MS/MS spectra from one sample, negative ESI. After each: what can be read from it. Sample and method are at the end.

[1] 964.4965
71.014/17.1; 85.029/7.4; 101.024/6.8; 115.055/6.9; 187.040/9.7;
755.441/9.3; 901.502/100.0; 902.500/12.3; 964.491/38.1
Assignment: Small ions: 115.055 C9H7-, 101.024 C4H5O3-, 85.029 C4H5O2-, 71.014 C3H3O2-. No confident formula. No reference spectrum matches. CE 27.5.

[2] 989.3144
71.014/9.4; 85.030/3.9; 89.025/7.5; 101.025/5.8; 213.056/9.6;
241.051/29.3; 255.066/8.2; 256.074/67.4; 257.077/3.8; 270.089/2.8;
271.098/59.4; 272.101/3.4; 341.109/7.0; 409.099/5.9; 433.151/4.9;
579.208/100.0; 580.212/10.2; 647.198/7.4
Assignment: Small ions: 101.025 C4H5O3-, 89.025 C3H5O3-, 71.014 C3H3O2-. No confident formula. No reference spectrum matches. CE 27.5.

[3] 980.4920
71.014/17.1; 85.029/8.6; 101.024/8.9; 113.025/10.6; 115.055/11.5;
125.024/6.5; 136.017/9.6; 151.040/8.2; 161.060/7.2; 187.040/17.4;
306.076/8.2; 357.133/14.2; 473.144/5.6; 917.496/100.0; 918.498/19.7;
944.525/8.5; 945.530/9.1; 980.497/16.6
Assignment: Small ions: 115.055 C9H7-, 113.025 C5H5O3-, 101.024 C4H5O3-, 85.029 C4H5O2-, 71.014 C3H3O2-. No confident formula. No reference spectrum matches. CE 27.5.

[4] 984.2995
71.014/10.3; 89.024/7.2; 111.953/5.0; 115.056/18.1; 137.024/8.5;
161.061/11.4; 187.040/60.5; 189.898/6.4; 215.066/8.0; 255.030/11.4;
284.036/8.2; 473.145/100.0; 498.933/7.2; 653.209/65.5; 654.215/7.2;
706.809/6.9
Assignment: Small ions: 115.056 C9H7-, 89.024 C3H5O3-, 71.014 C3H3O2-. No confident formula. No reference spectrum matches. CE 27.5.

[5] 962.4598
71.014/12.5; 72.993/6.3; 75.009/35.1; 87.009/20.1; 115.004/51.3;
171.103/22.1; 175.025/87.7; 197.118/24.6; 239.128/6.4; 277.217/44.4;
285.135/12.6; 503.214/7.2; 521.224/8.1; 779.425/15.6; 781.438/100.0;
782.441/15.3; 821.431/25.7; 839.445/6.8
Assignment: Small ions: 171.103 C9H15O3-, 115.004 C4H3O4-, 87.009 C3H3O3-, 75.009 C2H3O3-, 72.993 C2HO3-, 71.014 C3H3O2-. No confident formula. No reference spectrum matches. CE 27.5.

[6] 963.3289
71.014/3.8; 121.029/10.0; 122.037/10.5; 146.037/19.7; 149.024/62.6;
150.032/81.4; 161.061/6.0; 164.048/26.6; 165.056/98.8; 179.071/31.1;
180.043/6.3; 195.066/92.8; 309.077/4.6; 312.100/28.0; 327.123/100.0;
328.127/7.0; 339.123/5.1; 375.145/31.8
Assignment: Small ions: 149.024 C8H5O3-, 121.029 C7H5O2-. No confident formula. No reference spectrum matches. CE 27.5.

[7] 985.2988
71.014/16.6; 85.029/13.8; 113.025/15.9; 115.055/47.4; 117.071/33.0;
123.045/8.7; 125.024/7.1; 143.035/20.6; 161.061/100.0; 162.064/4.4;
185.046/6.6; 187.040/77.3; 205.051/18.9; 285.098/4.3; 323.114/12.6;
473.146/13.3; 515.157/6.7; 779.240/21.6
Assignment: C47H53O23-; most likely C47H54O23 as [M-H]-. No structure assigned. Estimated probability 0.85. CE 27.5.
Peaks:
515.157 = C26H27O11-
473.146 = C24H25O10-
323.114 = C16H19O7-
285.098 = C13H17O7-
205.051 = C11H9O4-
187.040 = C11H7O3-
185.046 = C8H9O5-
161.061 = C10H9O2-
143.035 = C6H7O4-
125.024 = C6H5O3-
123.045 = C7H7O2-
117.071 = C9H9-
115.055 = C9H7-
113.025 = C5H5O3-
85.029 = C4H5O2-
71.014 = C3H3O2-

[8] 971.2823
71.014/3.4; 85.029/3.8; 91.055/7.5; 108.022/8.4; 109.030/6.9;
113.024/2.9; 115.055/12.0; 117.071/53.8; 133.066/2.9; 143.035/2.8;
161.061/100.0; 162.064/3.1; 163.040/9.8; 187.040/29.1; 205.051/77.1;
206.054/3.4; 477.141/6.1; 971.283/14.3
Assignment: Best ion formula, uncertain: C46H51O23-. Estimated probability 0.81. CE 27.5.
Peaks:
971.283 = C46H51O23- precursor
477.141 = C23H25O11-
205.051 = C11H9O4-
187.040 = C11H7O3-
163.040 = C9H7O3-
161.061 = C10H9O2-
117.071 = C9H9-
115.055 = C9H7-
109.030 = C6H5O2-
91.055 = C7H7-

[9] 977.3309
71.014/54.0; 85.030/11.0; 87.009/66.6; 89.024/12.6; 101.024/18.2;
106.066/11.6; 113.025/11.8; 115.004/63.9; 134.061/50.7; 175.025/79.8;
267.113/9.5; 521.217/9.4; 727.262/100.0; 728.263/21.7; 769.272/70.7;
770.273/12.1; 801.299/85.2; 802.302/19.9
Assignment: Best ion formula, uncertain: C46H57O23-. Estimated probability 0.58. CE 27.5.
Peaks:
801.299 = C40H49O17-
769.272 = C39H45O16-
727.262 = C37H43O15-
175.025 = C6H7O6-
115.004 = C4H3O4-
113.025 = C5H5O3-
101.024 = C4H5O3-
89.024 = C3H5O3-
87.009 = C3H3O3-
85.030 = C4H5O2-
71.014 = C3H3O2-

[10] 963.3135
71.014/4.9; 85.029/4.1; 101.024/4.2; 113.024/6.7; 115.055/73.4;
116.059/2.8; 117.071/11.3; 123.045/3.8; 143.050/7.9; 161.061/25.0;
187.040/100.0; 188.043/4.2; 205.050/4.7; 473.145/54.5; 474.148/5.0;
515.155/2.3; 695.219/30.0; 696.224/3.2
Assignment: C45H55O23-; most likely C45H56O23 as [M-H]-. No structure assigned. Estimated probability 0.84. CE 27.5.
Structure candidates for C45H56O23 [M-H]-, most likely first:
CC(=O)OC1C(OC(CC(=O)OCc2ccc(OC3OC(CO)C(O)C(O)C3O)cc2)(Cc2ccccc2)C(=O)OCc2ccc(OC3OC(CO)C(O)C(O)C3O)cc2)OC(CO)C(O)C1O, p=0.21
something else, p=0.79
Peaks:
473.145 = C24H25O10-
205.050 = C11H9O4-
187.040 = C11H7O3-
161.061 = C10H9O2-
143.050 = C10H7O-
117.071 = C9H9-
115.055 = C9H7-
113.024 = C5H5O3-
101.024 = C4H5O3-
85.029 = C4H5O2-
71.014 = C3H3O2-

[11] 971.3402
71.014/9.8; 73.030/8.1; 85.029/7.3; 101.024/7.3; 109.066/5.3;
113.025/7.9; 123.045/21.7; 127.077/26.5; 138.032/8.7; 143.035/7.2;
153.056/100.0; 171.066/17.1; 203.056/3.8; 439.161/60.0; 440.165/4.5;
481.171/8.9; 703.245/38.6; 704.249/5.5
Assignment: [M-H]- of C44H60O24; a weak lead is CC(=O)OCC1OC(OC(CC(=O)OCc2ccc(OC3OC(CO)C(O)C(O)C3O)cc2)(CC(C)C)C(=O)OCc2ccc(OC3OC(CO)C(O)C(O)C3O)cc2)C(O)C(OC(C)=O)C1O or something close to it. Class: Organooxygen compounds. Estimated probability 0.52. CE 27.5.
Structure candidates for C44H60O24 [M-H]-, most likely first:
CC(=O)OCC1OC(OC(CC(=O)OCc2ccc(OC3OC(CO)C(O)C(O)C3O)cc2)(CC(C)C)C(=O)OCc2ccc(OC3OC(CO)C(O)C(O)C3O)cc2)C(O)C(OC(C)=O)C1O, p=0.32
CCC(C)C(CC(=O)OCc1ccc(OC2OC(CO)C(O)C(O)C2O)cc1)(OC1OC(COC(C)=O)C(O)C(OC(C)=O)C1O)C(=O)OCc1ccc(OC2OC(CO)C(O)C(O)C2O)cc1, p=0.05
something else, p=0.63
Peaks:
703.245 = C31H43O18-
481.171 = C23H29O11-
171.066 = C8H11O4-
153.056 = C8H9O3-
143.035 = C6H7O4-
127.077 = C7H11O2-
123.045 = C7H7O2-
113.025 = C5H5O3-
109.066 = C7H9O-
101.024 = C4H5O3-
85.029 = C4H5O2-
73.030 = C3H5O2-
71.014 = C3H3O2-

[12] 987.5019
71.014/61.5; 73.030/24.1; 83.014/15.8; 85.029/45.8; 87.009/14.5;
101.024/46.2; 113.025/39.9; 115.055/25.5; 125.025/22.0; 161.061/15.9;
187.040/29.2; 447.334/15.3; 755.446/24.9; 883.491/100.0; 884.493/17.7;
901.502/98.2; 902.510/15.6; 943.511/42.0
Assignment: Best ion formula, uncertain: C45H79O23-. Estimated probability 0.58. CE 27.5.
Peaks:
943.511 = C44H79O21- loss of CO2
902.510 = C42H78O20-•
901.502 = C42H77O20- loss of C3H2O3
883.491 = C42H75O19-
755.446 = C36H67O16-
447.334 = C24H47O7-
187.040 = C11H7O3-
161.061 = C10H9O2-
125.025 = C6H5O3-
115.055 = C9H7-
113.025 = C5H5O3-
101.024 = C4H5O3-
87.009 = C3H3O3-
85.029 = C4H5O2-
83.014 = C4H3O2-
73.030 = C3H5O2-
71.014 = C3H3O2-

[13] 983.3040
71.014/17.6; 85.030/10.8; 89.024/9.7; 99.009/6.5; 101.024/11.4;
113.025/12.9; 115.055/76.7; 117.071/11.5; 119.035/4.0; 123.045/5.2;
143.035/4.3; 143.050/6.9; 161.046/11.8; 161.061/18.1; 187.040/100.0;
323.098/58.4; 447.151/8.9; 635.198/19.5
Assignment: Small ions: 143.050 C10H7O-, 123.045 C7H7O2-, 117.071 C9H9-, 115.055 C9H7-, 113.025 C5H5O3-, 101.024 C4H5O3-, 99.009 C4H3O3-, 89.024 C3H5O3-, 85.030 C4H5O2-, 71.014 C3H3O2-. No confident formula. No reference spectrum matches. CE 27.5.

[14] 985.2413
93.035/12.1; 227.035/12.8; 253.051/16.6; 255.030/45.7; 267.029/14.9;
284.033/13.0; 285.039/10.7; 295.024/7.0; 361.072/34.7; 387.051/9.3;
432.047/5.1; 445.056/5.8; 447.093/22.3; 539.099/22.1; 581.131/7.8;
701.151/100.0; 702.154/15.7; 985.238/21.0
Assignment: Best ion formula, uncertain: C49H45O22-. Estimated probability 0.65. CE 27.5.
Peaks:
985.238 = C49H45O22- precursor
701.151 = C36H29O15-
581.131 = C29H25O13-
447.093 = C21H19O11-
361.072 = C21H13O6-
284.033 = C15H8O6-•
253.051 = C15H9O4-
227.035 = C13H7O4-
93.035 = C6H5O-

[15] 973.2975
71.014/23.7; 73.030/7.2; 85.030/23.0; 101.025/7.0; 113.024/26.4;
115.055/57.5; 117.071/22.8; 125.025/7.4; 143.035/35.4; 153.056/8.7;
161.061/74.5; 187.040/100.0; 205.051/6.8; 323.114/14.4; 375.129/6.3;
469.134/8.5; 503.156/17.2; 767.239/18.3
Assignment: Small ions: 153.056 C8H9O3-, 125.025 C6H5O3-, 117.071 C9H9-, 115.055 C9H7-, 113.024 C5H5O3-, 101.025 C4H5O3-, 85.030 C4H5O2-, 73.030 C3H5O2-, 71.014 C3H3O2-. No confident formula. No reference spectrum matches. CE 27.5.

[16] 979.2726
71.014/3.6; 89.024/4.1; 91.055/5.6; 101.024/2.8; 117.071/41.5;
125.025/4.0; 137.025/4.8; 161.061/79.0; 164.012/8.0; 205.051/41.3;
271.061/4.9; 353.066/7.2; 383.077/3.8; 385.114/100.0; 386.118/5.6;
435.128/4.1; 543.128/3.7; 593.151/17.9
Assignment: Best ion formula, uncertain: C44H51O25-. Estimated probability 0.87. CE 27.5.
Peaks:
385.114 = C17H21O10-
271.061 = C15H11O5-
205.051 = C11H9O4-
161.061 = C10H9O2-
137.025 = C7H5O3-
125.025 = C6H5O3-
117.071 = C9H9-
91.055 = C7H7-
89.024 = C3H5O3-

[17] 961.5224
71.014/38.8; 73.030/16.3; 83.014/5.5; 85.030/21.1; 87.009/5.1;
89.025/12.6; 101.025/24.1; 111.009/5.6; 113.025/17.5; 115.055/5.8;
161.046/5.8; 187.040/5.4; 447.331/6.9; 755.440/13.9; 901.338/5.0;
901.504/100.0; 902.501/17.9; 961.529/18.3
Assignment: Neutral losses: C2H4O2 to 901.504. Small ions: 115.055 C9H7-, 113.025 C5H5O3-, 111.009 C5H3O3-, 101.025 C4H5O3-, 89.025 C3H5O3-, 87.009 C3H3O3-, 85.030 C4H5O2-, 83.014 C4H3O2-, 73.030 C3H5O2-, 71.014 C3H3O2-. No confident formula. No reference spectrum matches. CE 27.5.

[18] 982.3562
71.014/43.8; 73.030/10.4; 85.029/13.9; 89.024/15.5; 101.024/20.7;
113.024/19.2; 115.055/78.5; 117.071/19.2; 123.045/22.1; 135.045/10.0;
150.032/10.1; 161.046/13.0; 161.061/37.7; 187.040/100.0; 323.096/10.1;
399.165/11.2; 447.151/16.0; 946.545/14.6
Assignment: Small ions: 161.046 C6H9O5-, 123.045 C7H7O2-, 115.055 C9H7-, 113.024 C5H5O3-, 101.024 C4H5O3-, 85.029 C4H5O2-, 73.030 C3H5O2-, 71.014 C3H3O2-. No confident formula. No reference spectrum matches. CE 27.5.

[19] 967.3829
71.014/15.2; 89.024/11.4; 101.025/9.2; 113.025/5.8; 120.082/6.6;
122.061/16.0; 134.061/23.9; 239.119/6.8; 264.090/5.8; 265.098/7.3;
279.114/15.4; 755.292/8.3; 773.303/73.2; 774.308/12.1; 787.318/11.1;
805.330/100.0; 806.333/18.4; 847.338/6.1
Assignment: C47H59N4O18-; most likely C47H60N4O18 as [M-H]-. No structure assigned. Class: Tetrapyrroles and derivatives. Estimated probability 0.87. CE 27.5.
Peaks:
773.303 = C39H49O16-
279.114 = C17H15N2O2-
265.098 = C16H13N2O2-
239.119 = C15H15N2O-
134.061 = C8H8NO-
122.061 = C7H8NO-
120.082 = C8H10N-
113.025 = C5H5O3-
101.025 = C4H5O3-
89.024 = C3H5O3-
71.014 = C3H3O2-

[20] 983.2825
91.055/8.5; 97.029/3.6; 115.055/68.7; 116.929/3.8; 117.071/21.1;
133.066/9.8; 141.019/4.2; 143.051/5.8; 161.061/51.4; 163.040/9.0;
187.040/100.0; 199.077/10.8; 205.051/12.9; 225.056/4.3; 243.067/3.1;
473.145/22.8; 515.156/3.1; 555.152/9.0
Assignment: Best ion formula, uncertain: C47H51O23-. Estimated probability 0.61. CE 27.5.
Peaks:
555.152 = C28H27O12-
225.056 = C14H9O3-
205.051 = C11H9O4-
199.077 = C13H11O2-
187.040 = C11H7O3-
163.040 = C9H7O3-
161.061 = C10H9O2-
143.051 = C10H7O-
141.019 = C6H5O4-
133.066 = C9H9O-
117.071 = C9H9-
115.055 = C9H7-
91.055 = C7H7-

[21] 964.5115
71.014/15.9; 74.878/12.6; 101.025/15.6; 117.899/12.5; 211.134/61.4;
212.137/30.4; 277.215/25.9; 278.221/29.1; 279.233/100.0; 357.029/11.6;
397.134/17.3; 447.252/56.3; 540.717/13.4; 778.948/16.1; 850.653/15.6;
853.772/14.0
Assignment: Small ions: 101.025 C4H5O3-, 71.014 C3H3O2-. No confident formula. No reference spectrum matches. CE 27.5.

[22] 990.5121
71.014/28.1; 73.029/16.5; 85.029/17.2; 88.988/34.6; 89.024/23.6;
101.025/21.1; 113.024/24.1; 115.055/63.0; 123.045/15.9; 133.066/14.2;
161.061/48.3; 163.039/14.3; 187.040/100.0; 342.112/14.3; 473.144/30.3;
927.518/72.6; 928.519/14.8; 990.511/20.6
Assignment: Small ions: 115.055 C9H7-, 101.025 C4H5O3-, 89.024 C3H5O3-, 85.029 C4H5O2-, 73.029 C3H5O2-, 71.014 C3H3O2-. No confident formula. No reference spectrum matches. CE 27.5.

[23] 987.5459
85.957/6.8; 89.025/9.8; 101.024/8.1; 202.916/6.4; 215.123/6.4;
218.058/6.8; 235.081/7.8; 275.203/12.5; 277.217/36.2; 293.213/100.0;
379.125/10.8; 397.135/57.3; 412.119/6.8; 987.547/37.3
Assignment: Small ions: 101.024 C4H5O3-, 89.025 C3H5O3-. No confident formula. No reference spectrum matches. CE 27.5.

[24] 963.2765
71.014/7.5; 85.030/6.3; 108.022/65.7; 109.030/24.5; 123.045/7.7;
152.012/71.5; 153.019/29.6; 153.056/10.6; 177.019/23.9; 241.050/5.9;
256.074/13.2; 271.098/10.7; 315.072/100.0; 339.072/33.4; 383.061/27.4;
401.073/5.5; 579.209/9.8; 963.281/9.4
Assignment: Best ion formula, uncertain: C44H51O24-. Estimated probability 0.61. CE 27.5.
Peaks:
963.281 = C44H51O24- precursor
579.209 = C28H35O13-
401.073 = C16H17O12-
315.072 = C13H15O9-
271.098 = C16H15O4-
256.074 = C15H12O4-•
177.019 = C9H5O4-
153.056 = C8H9O3-
153.019 = C7H5O4-
152.012 = C7H4O4-•
123.045 = C7H7O2-
109.030 = C6H5O2-
108.022 = C6H4O2-•
85.030 = C4H5O2-
71.014 = C3H3O2-

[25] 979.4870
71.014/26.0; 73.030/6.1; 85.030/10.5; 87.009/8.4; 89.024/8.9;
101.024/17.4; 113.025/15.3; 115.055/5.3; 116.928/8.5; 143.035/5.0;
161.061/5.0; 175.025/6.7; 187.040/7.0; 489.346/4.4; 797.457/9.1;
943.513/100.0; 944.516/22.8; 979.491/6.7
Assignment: Neutral losses: HCl to 943.513. Small ions: 115.055 C9H7-, 113.025 C5H5O3-, 101.024 C4H5O3-, 89.024 C3H5O3-, 87.009 C3H3O3-, 85.030 C4H5O2-, 73.030 C3H5O2-, 71.014 C3H3O2-. No confident formula. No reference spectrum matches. CE 27.5.

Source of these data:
Species named by the depositors: Arundina graminifolia
MS platform: Q Exactive
Dataset: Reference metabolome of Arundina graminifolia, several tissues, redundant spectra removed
